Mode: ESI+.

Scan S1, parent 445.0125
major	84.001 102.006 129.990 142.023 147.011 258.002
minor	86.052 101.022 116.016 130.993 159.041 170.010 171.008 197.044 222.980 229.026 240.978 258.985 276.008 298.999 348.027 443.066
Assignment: Tentative formulas, best first: C20H8F3N2O5S+ 0.30. Elutes at 2.0 min.

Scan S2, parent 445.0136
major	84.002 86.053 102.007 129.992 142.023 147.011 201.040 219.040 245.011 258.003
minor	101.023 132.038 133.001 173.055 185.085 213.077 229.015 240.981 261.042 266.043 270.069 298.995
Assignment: No annotation. Elutes at 2.0 min.

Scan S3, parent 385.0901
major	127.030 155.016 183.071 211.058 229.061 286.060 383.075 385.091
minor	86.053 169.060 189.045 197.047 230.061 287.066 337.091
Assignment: Tentative formulas, best first: C18H17ClF3N2O2+ 0.23; C17H17F3N2O3P+ 0.13. Elutes at 2.1 min.

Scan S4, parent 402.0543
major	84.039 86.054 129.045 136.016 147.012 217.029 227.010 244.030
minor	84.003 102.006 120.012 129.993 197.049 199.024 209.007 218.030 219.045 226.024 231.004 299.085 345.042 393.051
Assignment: Tentative formulas, best first: C19H11F3N3O2S+ 0.84. Top candidate: [M+H]+ of C19H10F3N3O2S. If C19H11F3N3O2S+: assigned ions: 209.007 C10H6FO2S+, 120.012 C3H6NO2S+. Elutes at 2.2 min.

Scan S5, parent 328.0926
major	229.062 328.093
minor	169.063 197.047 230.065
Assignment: Tentative formulas, best first: C14H19NO6P+ 0.26. Elutes at 2.3 min.

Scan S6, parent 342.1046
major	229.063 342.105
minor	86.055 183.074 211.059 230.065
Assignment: Unassigned. Elutes at 2.5 min.

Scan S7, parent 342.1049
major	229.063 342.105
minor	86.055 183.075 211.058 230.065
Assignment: Not annotated. Elutes at 2.5 min.

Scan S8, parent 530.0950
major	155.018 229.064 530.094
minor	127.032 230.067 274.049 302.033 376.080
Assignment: Tentative formulas, best first: C16H26N3O13P2+ 0.12. Elutes at 2.7 min.

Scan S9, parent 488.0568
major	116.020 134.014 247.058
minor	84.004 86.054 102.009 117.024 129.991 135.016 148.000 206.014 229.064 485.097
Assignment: Not annotated. Elutes at 2.7 min.

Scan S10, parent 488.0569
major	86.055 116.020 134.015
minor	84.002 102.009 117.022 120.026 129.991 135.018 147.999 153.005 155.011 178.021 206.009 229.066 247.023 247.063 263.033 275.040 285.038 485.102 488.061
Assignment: Unassigned. Elutes at 2.7 min.

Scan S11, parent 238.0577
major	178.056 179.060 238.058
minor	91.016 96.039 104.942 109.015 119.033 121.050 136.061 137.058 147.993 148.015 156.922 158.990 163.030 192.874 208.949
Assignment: Unassigned. Elutes at 3.4 min.

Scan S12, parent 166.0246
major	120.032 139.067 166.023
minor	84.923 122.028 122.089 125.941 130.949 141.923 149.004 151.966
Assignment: Tentative formulas, best first: C6H4N3O3+ 0.11. Elutes at 3.5 min.

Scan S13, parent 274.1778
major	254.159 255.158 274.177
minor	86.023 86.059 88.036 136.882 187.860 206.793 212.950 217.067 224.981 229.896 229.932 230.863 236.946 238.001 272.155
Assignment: Unknown. Elutes at 3.5 min.

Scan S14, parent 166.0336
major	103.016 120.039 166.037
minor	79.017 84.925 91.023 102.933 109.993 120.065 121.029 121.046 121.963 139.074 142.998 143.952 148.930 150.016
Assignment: No confident match or formula. Elutes at 4.5 min.

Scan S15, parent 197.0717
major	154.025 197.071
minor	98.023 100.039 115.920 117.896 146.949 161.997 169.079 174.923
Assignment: Unknown. Elutes at 4.9 min.

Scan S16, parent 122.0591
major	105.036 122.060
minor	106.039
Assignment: Best ion formula, uncertain: C7H8NO+. This scan alone may not settle the call. Elutes at 5.2 min.

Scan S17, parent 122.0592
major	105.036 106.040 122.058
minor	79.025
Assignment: The ion is C7H8NO+. This scan alone may not settle the call. Elutes at 5.2 min.

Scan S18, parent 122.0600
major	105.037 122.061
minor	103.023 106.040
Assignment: The ion is C7H8NO+. Elutes at 5.3 min.

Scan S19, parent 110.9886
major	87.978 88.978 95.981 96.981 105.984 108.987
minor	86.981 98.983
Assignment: Likely inorganic or metal-containing ion. Elutes at 5.7 min.

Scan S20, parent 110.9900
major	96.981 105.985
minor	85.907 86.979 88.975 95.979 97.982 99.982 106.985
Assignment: Likely inorganic or metal-containing ion. Elutes at 5.9 min.

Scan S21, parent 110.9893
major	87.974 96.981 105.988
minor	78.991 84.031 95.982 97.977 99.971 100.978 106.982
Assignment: Likely inorganic or metal-containing ion. Elutes at 5.9 min.

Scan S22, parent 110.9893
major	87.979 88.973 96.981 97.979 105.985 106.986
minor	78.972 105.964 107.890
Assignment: Likely inorganic or metal-containing ion. Elutes at 5.9 min.

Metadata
Organism listed for the study: Homo sapiens
Acquired on: maXis
Setting: aerobic
Method: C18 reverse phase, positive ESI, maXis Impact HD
Strain: Enterococcus faecalis R712
Material: culture supernatant
Extract: SPE, 100% methanol elution
Medium: tryptic soy broth
Data set: HMP cultures full set
